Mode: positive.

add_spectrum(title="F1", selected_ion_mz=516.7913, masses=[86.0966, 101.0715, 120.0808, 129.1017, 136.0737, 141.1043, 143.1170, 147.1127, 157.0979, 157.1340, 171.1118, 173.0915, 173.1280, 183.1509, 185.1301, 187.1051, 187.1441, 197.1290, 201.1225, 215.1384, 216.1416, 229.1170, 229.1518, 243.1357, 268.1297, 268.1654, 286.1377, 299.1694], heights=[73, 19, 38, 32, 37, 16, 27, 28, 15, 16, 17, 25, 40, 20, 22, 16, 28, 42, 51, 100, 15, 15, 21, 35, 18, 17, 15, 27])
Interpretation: Small ions: 86.0966 C5H12N+. RT = 184 s

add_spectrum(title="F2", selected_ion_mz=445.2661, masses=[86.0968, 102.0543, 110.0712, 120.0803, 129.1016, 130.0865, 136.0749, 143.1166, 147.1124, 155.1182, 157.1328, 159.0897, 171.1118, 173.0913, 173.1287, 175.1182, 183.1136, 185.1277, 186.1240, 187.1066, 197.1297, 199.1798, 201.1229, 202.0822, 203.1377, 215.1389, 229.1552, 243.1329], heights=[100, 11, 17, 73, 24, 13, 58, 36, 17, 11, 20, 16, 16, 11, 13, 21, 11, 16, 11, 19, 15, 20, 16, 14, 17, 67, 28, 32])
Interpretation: C20H37N4O7+; most likely C20H36N4O7 as [M+H]+. No structure assigned. RT = 182 s.
Peak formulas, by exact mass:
- 86.0968 = C5H12N+
- 102.0543 = C4H8NO2+
- 110.0712 = C5H8N3+
- 130.0865 = C6H12NO2+
- 136.0749 = C8H10NO+
- 143.1166 = C7H15N2O+
- 157.1328 = C8H17N2O+
- 171.1118 = C8H15N2O2+
- 173.0913 = C7H13N2O3+
- 185.1277 = C9H17N2O2+
- 187.1066 = C8H15N2O3+
- 199.1798 = C11H23N2O+
- 201.1229 = C9H17N2O3+
- 203.1377 = C9H19N2O3+
- 215.1389 = C10H19N2O3+
- 229.1552 = C14H19N3+•
- 243.1329 = C11H19N2O4+

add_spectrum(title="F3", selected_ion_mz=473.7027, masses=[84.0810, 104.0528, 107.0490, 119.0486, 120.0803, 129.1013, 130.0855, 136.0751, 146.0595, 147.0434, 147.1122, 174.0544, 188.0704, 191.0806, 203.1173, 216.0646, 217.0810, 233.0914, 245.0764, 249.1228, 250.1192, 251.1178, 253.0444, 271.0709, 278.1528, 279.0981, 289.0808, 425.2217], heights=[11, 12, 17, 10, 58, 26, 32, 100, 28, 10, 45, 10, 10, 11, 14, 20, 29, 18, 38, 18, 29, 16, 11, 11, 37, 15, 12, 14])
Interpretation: Small ions: 136.0751 C8H10NO+, 107.0490 C7H7O+, 84.0810 C5H10N+. RT = 182 s

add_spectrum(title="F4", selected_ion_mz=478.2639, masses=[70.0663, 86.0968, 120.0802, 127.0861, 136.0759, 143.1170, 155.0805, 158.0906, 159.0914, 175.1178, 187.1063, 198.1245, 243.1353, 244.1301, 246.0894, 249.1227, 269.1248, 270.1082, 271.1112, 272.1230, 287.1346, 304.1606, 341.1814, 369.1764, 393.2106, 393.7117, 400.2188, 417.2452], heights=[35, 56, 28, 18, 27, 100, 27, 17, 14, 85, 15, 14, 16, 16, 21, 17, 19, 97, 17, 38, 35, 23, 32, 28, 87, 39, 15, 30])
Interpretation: C21H37N5NaO6+; most likely C21H37N5O6 as [M+Na]+. No structure assigned. Another ion of the same compound would help confirm this. RT = 188 s.
Peak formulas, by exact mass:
- 86.0968 = C5H12N+
- 127.0861 = C6H11N2O+
- 136.0759 = C8H10NO+
- 143.1170 = C7H15N2O+
- 155.0805 = C7H11N2O2+
- 159.0914 = C10H11N2+
- 187.1063 = C8H15N2O3+
- 198.1245 = C12H17NNa+
- 244.1301 = C13H19NNaO2+
- 246.0894 = C17H12NO+
- 269.1248 = C14H18N2NaO2+
- 417.2452 = C20H34N4NaO4+ (loss of CH3NO2)

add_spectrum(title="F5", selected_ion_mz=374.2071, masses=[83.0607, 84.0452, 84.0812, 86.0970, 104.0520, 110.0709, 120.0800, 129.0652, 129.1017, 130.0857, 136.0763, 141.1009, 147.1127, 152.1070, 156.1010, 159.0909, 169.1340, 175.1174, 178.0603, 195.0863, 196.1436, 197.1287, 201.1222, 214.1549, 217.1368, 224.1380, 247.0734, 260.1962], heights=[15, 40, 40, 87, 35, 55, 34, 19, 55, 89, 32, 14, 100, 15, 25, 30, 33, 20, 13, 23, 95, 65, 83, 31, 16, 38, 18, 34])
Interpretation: Best ion formula, uncertain: C20H28N3O4+. Another ion of the same compound would help confirm this. RT = 179 s.
Peak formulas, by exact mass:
- 83.0607 = C4H7N2+
- 84.0812 = C5H10N+
- 110.0709 = C5H8N3+
- 129.0652 = C5H9N2O2+
- 130.0857 = C6H12NO2+
- 141.1009 = C7H13N2O+
- 152.1070 = C9H14NO+
- 156.1010 = C8H14NO2+
- 159.0909 = C10H11N2+
- 178.0603 = C8H8N3O2+
- 196.1436 = C10H18N3O+
- 201.1222 = C9H17N2O3+
- 224.1380 = C11H18N3O2+

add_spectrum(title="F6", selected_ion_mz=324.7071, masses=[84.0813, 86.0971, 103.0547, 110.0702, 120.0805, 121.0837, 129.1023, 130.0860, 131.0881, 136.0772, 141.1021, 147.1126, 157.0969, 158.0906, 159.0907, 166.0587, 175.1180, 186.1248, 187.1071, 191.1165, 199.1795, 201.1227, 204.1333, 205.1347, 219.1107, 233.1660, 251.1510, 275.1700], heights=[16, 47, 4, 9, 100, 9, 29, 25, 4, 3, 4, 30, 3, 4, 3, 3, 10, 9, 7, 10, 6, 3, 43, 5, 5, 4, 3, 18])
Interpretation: Small ions: 110.0702 C5H8N3+. RT = 185 s

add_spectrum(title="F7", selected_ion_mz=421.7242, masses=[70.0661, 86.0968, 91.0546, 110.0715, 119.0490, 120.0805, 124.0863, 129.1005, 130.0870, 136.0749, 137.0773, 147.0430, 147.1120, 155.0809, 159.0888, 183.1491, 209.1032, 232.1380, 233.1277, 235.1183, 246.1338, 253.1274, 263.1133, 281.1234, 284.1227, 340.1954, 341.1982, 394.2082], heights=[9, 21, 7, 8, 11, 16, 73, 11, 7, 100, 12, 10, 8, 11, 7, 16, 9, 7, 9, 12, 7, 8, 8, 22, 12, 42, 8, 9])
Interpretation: Small ions: 155.0809 C7H11N2O2+, 124.0863 C6H10N3+. RT = 186 s

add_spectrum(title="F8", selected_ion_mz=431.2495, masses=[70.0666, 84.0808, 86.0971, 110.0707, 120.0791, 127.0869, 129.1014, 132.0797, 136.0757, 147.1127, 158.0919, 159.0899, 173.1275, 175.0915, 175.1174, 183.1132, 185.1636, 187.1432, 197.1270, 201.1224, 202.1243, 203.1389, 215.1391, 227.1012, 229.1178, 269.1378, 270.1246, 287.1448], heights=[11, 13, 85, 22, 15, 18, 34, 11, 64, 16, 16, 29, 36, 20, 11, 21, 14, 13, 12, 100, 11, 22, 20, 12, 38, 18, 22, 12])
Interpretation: C19H35N4O7+; most likely C19H34N4O7 as [M+H]+. No structure assigned. RT = 179 s.
Peak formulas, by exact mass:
- 84.0808 = C5H10N+
- 110.0707 = C5H8N3+
- 127.0869 = C6H11N2O+
- 132.0797 = C9H10N+
- 136.0757 = C8H10NO+
- 158.0919 = C6H12N3O2+
- 159.0899 = C10H11N2+
- 173.1275 = C8H17N2O2+
- 185.1636 = C10H21N2O+
- 187.1432 = C9H19N2O2+
- 197.1270 = C10H17N2O2+
- 201.1224 = C9H17N2O3+
- 203.1389 = C9H19N2O3+
- 227.1012 = C10H15N2O4+
- 229.1178 = C10H17N2O4+
- 269.1378 = C14H21O5+
- 270.1246 = C17H18O3+•
- 287.1448 = C12H21N3O5+•

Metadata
Organism: Mus musculus
Mass spectrometer: impact
Study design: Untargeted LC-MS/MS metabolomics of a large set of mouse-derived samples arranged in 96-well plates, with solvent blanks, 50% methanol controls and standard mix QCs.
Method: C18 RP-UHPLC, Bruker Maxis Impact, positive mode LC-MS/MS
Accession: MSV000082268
